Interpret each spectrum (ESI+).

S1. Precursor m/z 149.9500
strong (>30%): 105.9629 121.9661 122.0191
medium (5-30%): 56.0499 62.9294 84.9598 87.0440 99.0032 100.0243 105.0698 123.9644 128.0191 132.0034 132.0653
No confident match or formula. tR 0.3 min.

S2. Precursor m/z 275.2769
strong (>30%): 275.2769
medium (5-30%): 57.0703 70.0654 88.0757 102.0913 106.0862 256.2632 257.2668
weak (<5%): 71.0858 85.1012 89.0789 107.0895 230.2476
Tentative composition C16H36NO2+. The selected precursor is its M+1 isotope peak. tR 3.5 min.

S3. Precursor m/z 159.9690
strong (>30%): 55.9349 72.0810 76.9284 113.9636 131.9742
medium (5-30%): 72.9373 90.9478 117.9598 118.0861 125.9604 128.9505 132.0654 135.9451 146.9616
Reads as inorganic or metal-containing ion. tR 4.4 min.

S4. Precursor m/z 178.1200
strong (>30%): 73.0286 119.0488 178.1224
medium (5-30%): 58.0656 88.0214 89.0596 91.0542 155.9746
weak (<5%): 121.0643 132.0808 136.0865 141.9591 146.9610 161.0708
Small ions: 89.0596 C4H9O2+, 73.0286 C3H5O2+, 58.0656 C3H8N+. tR 4.5 min.

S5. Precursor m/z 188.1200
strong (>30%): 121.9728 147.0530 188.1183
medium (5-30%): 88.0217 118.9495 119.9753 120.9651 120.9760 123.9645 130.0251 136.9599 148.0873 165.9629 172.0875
Not annotated. tR 5.9 min.

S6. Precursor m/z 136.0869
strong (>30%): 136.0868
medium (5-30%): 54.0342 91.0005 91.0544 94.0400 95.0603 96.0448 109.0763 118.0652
Tentative composition C7H10N3+. tR 6.6 min.

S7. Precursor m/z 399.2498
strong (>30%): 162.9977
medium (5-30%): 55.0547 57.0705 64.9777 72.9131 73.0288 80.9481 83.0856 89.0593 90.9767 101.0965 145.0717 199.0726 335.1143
Tentative composition C18H40O7P+. Much of the strong signal is not assigned to this ion. tR 7.1 min.

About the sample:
Instrument: Q Exactive
Run type: blank
Method: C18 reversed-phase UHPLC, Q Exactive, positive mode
Dataset: EMP 500 Metabolomics
